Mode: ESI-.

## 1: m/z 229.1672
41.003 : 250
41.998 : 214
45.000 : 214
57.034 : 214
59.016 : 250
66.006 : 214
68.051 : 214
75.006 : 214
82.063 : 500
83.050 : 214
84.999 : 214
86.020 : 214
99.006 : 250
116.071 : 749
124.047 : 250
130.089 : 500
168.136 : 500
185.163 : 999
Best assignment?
No confident match or formula. Retention 3.1 min.

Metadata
Source: Haliotis discus hannai
Instrument: ABI Sciex 5600 TripleTOF
Method: negative ion mode, HILIC
Material: hepatopancreas
Treatment: 31 °C acute heat for 3 hours
Acclimation: 30 °C for 62 days
This injection: heat exposure: group H exposure to 31°C for 3hours; chromatography: HILIC; Acquity UPLC BEH Amide (100 x 2.1mm, 1.7µm)
Dataset: Metabolomics Adaptation of Juvenile Pacific Abalone Haliotis discus hannai to Heat Stress
Accession: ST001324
